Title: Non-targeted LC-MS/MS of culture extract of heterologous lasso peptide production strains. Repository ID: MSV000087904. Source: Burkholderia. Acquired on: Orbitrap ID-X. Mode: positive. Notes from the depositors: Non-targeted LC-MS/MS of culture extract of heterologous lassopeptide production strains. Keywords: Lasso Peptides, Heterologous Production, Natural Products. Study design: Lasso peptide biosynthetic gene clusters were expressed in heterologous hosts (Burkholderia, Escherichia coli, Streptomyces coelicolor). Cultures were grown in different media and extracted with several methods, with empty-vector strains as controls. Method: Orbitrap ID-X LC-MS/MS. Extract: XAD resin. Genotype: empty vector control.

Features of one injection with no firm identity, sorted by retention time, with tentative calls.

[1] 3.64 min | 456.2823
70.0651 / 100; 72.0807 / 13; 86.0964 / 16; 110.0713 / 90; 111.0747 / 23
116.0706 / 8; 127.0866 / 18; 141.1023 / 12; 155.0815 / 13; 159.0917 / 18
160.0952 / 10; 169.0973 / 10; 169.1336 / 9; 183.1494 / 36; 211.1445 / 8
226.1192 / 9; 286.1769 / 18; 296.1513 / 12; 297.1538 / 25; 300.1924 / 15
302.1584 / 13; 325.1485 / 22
Best ion formula, uncertain: C21H38N5O6+.
Peaks: 70.0651 C4H8N+; 72.0807 C4H10N+; 86.0964 C5H12N+; 110.0713 C5H8N3+; 116.0706 C5H10NO2+; 127.0866 C6H11N2O+; 141.1023 C7H13N2O+; 155.0815 C7H11N2O2+; 159.0917 C10H11N2+; 169.0973 C8H13N2O2+; 169.1336 C9H17N2O+; 183.1494 C10H19N2O+; 211.1445 C11H19N2O2+; 226.1192 C10H16N3O3+; 286.1769 C13H24N3O4+; 296.1513 C18H20N2O2+•; 300.1924 C14H26N3O4+; 302.1584 C12H22N4O5+•

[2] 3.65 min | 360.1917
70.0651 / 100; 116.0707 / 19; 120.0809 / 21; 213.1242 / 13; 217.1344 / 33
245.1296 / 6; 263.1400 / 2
[M+H]+ of C19H25N3O4; probably Phe-Pro-Pro, NC(Cc1ccccc1)C(=O)N1CCCC1C(=O)N1CCCC1C(=O)O or a near isomer. Class: Polypeptides.
Peaks: 70.0651 C4H8N+; 116.0707 C5H10NO2+; 120.0809 C8H10N+; 213.1242 C10H17N2O3+; 217.1344 C13H17N2O+; 245.1296 C14H17N2O2+
Candidates for C19H25N3O4 [M+H]+, with the chance of each: Phe-Pro-Pro, NC(Cc1ccccc1)C(=O)N1CCCC1C(=O)N1CCCC1C(=O)O (73%); none of these (27%)

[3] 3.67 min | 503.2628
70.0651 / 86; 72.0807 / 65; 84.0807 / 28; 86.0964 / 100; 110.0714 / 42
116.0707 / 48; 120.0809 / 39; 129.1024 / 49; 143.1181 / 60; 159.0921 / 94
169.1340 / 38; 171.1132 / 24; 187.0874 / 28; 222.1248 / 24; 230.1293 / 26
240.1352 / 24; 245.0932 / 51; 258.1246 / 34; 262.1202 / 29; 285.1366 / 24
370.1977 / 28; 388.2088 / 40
Best ion formula, uncertain: C24H43N2O5S2+. This spectrum alone may not be enough to confirm it.
Peaks: 70.0651 C4H8N+; 72.0807 C4H10N+; 84.0807 C5H10N+; 86.0964 C5H12N+; 116.0707 C5H10NO2+; 120.0809 C8H10N+; 129.1024 C6H13N2O+; 143.1181 C7H15N2O+; 159.0921 C10H11N2+; 169.1340 C9H17N2O+; 171.1132 C8H15N2O2+; 187.0874 C11H11N2O+; 222.1248 C13H18O3+•; 230.1293 C15H18O2+•; 240.1352 C13H20O4+•; 245.0932 C13H13N2O3+; 258.1246 C16H18O3+•; 262.1202 C15H18O4+•
